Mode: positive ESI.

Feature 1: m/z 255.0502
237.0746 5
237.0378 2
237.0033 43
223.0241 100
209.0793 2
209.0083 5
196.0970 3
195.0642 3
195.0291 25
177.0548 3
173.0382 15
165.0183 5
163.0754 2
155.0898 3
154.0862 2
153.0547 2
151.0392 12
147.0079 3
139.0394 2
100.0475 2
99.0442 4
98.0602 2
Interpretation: Likely formula C11H10O7 ([M+H]+, ion C11H11O7+). RT = 201 s.
Fragment ions: 99.0442 C5H7O2+ | 151.0392 C8H7O3+ | 165.0183 C8H5O4+ (C3H6O3 lost) | 195.0291 C9H7O5+ (C2H4O2 lost) | 209.0083 C9H5O6+ (C2H6O lost) | 223.0241 C10H7O6+ (CH4O lost)

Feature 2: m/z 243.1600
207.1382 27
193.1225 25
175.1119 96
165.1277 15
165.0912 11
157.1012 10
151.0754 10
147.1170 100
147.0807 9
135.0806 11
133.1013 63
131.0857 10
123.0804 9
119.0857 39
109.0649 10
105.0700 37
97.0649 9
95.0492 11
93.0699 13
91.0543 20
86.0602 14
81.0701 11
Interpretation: Likely formula C13H22O4 ([M+H]+, ion C13H23O4+). RT = 255 s.
Fragment ions: 81.0701 C6H9+ | 91.0543 C7H7+ | 93.0699 C7H9+ | 95.0492 C6H7O+ | 97.0649 C6H9O+ | 105.0700 C8H9+ | 109.0649 C7H9O+ | 119.0857 C9H11+ | 123.0804 C8H11O+ | 133.1013 C10H13+ | 147.0807 C10H11O+ (C3H12O3 lost) | 147.1170 C11H15+ (C2H8O4 lost) | 157.1012 C12H13+ (CH10O4 lost) | 165.0912 C10H13O2+ (C3H10O2 lost) | 165.1277 C11H17O+ (C2H6O3 lost) | 175.1119 C12H15O+ (CH8O3 lost) | 193.1225 C12H17O2+ (CH6O2 lost) | 207.1382 C13H19O2+ (2 H2O lost)

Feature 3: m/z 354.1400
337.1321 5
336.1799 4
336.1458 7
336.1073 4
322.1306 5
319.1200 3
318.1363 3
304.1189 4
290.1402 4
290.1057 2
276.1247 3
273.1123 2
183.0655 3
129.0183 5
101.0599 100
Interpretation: By mass alone: 129.0183 C5H5O4+, 101.0599 C5H9O2+. Candidate ion formulas, none certain: C13H24NO10+ (41% of fragment height). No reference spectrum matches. RT = 220 s

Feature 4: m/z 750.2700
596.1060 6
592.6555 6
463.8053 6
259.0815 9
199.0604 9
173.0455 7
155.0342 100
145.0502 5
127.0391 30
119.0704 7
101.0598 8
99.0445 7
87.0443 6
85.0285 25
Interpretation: By mass alone: 155.0342 C7H7O4+, 127.0391 C6H7O3+, 119.0704 C5H11O3+, 101.0598 C5H9O2+, 99.0445 C5H7O2+, 87.0443 C4H7O2+, 85.0285 C4H5O2+. No formula scored well. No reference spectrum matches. RT = 228 s

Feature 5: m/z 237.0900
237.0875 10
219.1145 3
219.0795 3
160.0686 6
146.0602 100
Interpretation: Candidate ion formulas, none certain: C11H14ClN4+ (52% of fragment height). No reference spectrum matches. RT = 59 s

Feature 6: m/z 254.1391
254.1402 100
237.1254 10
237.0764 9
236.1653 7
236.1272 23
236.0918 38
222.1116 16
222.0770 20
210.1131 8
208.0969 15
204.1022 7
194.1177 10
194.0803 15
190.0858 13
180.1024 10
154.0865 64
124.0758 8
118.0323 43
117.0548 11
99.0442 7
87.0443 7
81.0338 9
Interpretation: Composition C13H20NO4+; not identified further. RT = 204 s

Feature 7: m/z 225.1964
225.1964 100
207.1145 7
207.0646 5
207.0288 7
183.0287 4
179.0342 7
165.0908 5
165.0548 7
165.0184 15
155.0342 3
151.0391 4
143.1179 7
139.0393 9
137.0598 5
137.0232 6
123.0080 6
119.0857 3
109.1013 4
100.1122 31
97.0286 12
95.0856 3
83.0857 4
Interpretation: [M+H]+ of C13H24N2O; a weak lead is Dicyclohexylurea, O=C(NC1CCCCC1)NC1CCCCC1 or something close to it. RT = 93 s

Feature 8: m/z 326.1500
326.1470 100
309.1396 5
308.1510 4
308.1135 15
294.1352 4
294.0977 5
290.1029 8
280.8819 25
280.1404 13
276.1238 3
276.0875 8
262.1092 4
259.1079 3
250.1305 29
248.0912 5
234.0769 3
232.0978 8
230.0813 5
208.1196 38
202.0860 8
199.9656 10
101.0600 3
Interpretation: By mass alone: 101.0600 C5H9O2+. No formula scored well. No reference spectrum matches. RT = 226 s

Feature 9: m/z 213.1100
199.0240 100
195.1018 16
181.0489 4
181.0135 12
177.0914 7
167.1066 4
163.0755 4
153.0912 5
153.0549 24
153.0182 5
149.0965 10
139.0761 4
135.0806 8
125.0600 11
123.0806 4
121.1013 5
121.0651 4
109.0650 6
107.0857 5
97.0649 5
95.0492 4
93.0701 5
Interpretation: By mass alone: 153.0549 C8H9O3+. No formula scored well. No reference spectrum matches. RT = 241 s

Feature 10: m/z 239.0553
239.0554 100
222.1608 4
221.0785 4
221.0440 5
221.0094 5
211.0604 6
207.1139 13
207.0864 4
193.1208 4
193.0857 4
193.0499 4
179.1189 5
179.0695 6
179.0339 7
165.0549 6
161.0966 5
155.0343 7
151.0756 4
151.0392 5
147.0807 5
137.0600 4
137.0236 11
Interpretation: Likely formula C11H10O6 ([M+H]+, ion C11H11O6+). RT = 214 s.
Fragment ions: 137.0236 C7H5O3+ | 137.0600 C8H9O2+ | 151.0392 C8H7O3+ (C3H4O3 lost) | 151.0756 C9H11O2+ (C2O4 lost) | 155.0343 C7H7O4+ (C4H4O2 lost) | 165.0549 C9H9O3+ (C2H2O3 lost) | 179.0339 C9H7O4+ (C2H4O2 lost) | 193.0499 C10H9O4+ (CH2O2 lost) | 211.0604 C10H11O5+ (CO lost) | 221.0440 C11H9O5+ (H2O lost) | 239.0554 C11H11O6+ precursor

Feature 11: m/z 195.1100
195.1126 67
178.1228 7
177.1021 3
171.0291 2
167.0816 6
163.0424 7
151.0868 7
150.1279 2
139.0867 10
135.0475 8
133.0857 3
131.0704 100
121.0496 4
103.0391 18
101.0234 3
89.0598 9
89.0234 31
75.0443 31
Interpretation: By mass alone: 151.0868 C8H11N2O+, 139.0867 C7H11N2O+, 89.0598 C4H9O2+, 75.0443 C3H7O2+. No formula scored well. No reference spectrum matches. RT = 118 s

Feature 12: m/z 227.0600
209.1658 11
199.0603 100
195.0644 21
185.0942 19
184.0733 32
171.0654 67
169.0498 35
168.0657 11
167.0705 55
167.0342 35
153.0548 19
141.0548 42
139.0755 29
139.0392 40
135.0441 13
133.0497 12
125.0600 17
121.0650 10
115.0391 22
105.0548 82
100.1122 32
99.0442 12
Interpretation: By mass alone: 168.0657 C8H10NO3+, 167.0705 C9H11O3+, 153.0548 C8H9O3+, 133.0497 C5H9O4+, 125.0600 C7H9O2+, 121.0650 C8H9O+, 105.0548 C4H9O3+, 99.0442 C5H7O2+. No formula scored well. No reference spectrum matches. RT = 217 s

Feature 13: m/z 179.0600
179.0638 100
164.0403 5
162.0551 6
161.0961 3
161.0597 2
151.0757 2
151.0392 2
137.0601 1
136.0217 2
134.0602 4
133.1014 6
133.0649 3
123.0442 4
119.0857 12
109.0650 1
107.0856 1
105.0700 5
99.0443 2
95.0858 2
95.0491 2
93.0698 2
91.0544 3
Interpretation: By mass alone: 137.0601 C8H9O2+, 99.0443 C5H7O2+. No formula scored well. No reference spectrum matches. RT = 265 s

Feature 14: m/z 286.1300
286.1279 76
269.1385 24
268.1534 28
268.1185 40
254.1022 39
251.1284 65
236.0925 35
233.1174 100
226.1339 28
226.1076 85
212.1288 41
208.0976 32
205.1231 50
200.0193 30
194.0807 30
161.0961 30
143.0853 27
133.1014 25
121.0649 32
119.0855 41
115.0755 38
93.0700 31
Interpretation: Precursor loses H2O to 268.1185, C2H2O3 to 212.1288. By mass alone: 143.0853 C11H11+, 133.1014 C10H13+, 121.0649 C8H9O+, 119.0855 C9H11+, 115.0755 C6H11O2+, 93.0700 C7H9+. No formula scored well. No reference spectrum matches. RT = 229 s

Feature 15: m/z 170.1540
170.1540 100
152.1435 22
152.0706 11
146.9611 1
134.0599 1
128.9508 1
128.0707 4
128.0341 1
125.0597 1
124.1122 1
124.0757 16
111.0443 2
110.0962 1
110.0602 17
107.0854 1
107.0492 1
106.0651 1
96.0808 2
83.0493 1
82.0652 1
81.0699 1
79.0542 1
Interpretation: Ion formula probably C10H20NO+. The call may need more than this one scan. RT = 136 s

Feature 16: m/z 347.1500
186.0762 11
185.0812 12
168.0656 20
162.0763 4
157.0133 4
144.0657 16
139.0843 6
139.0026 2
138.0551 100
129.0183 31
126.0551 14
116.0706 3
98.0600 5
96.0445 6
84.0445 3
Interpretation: By mass alone: 168.0656 C8H10NO3+, 144.0657 C6H10NO3+, 138.0551 C7H8NO2+, 129.0183 C5H5O4+, 126.0551 C6H8NO2+, 96.0445 C5H6NO+. No formula scored well. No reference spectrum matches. RT = 153 s

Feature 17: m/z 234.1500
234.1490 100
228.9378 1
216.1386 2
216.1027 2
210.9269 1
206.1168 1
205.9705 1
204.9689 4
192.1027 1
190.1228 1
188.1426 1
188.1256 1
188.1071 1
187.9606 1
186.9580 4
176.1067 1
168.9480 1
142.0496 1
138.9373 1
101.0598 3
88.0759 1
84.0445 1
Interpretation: Composition C14H20NO2+; not identified further. May be an in-source fragment. RT = 42 s

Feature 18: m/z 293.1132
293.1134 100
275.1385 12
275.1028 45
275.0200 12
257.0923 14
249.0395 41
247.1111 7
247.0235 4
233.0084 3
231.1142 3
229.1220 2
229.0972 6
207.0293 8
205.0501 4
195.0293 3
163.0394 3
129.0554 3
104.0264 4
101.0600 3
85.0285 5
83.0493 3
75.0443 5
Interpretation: Likely formula C14H16N2O5 ([M+H]+, ion C14H17N2O5+). RT = 125 s.
Fragment ions: 75.0443 C3H7O2+ | 83.0493 C5H7O+ | 85.0285 C4H5O2+ | 101.0600 C5H9O2+ | 129.0554 C6H9O3+ | 163.0394 C9H7O3+ | 195.0293 C9H7O5+ (C5H10N2 lost) | 205.0501 C11H9O4+ (C3H8N2O lost) | 207.0293 C10H7O5+ (C4H10N2 lost) | 229.0972 C13H13N2O2+ (CH2O2 + H2O lost) | 257.0923 C14H13N2O3+ (2 H2O lost) | 275.1028 C14H15N2O4+ (H2O lost) | 293.1134 C14H17N2O5+ precursor

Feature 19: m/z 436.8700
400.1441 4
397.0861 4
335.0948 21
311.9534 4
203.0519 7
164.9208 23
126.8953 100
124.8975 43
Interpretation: Likely inorganic or metal-containing ion. RT = 37 s

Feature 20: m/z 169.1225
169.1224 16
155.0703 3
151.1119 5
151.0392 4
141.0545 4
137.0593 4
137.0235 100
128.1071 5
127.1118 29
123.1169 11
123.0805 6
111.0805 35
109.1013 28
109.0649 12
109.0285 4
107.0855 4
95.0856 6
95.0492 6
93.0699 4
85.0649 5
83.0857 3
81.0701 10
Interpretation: Likely formula C10H16O2 ([M+H]+, ion C10H17O2+). RT = 273 s.
Fragment ions: 81.0701 C6H9+ (C4H8O2 lost) | 85.0649 C5H9O+ (C5H8O lost) | 93.0699 C7H9+ (C3H8O2 lost) | 95.0492 C6H7O+ (C4H10O lost) | 95.0856 C7H11+ (C3H6O2 lost) | 109.0649 C7H9O+ (C3H8O lost) | 109.1013 C8H13+ (C2H4O2 lost) | 111.0805 C7H11O+ (C3H6O lost) | 123.0805 C8H11O+ (C2H6O lost) | 123.1169 C9H15+ (CH2O2 lost) | 127.1118 C8H15O+ (C2H2O lost) | 151.1119 C10H15O+ (H2O lost) | 169.1224 C10H17O2+ precursor
Chance of each structure for C10H16O2 [M+H]+: Jasmine lactone, CCC=CCC1CCCC(=O)O1 (0.04) | 4,5-dimethyloct-4-ene-2,7-dione, CC(=O)CC(C)=C(C)CC(C)=O (0.04) | dec-7-ene-2,4-dione, CCC=CCCC(=O)CC(C)=O (0.03) | not listed (0.89)

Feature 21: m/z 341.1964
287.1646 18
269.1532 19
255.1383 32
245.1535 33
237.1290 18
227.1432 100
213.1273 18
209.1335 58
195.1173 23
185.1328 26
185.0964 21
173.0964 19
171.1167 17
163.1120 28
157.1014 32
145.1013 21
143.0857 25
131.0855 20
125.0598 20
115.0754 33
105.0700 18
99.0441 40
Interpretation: Ion formula probably C18H29O6+. RT = 252 s.
Fragment ions: 99.0441 C5H7O2+ | 105.0700 C8H9+ | 115.0754 C6H11O2+ | 125.0598 C7H9O2+ | 143.0857 C11H11+ | 157.1014 C12H13+ | 163.1120 C11H15O+ | 171.1167 C13H15+ | 173.0964 C12H13O+ | 185.0964 C13H13O+ | 185.1328 C14H17+ | 195.1173 C15H15+ | 209.1335 C16H17+ | 213.1273 C15H17O+ | 227.1432 C16H19O+ | 245.1535 C16H21O2+ (C2H8O4 lost) | 255.1383 C17H19O2+ (CH10O4 lost) | 269.1532 C18H21O2+ (H8O4 lost) | 287.1646 C18H23O3+ (3 H2O lost)

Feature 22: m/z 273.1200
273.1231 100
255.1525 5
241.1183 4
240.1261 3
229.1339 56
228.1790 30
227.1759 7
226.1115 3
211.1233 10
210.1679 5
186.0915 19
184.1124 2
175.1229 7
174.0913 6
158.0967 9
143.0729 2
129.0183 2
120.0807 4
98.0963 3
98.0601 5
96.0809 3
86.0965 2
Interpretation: By mass alone: 158.0967 C11H12N+, 120.0807 C8H10N+, 98.0963 C6H12N+, 98.0601 C5H8NO+. No formula scored well. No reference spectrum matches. RT = 147 s

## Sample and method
Source given for the study: environmental samples
Instrument: Q Exactive
Preparation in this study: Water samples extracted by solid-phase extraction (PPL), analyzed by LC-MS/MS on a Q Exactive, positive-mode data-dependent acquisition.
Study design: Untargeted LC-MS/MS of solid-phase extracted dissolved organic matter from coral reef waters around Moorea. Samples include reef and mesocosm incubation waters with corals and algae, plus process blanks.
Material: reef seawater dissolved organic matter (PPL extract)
Setting: coral reef, Moorea
Extract: solid-phase extraction (PPL)
Title: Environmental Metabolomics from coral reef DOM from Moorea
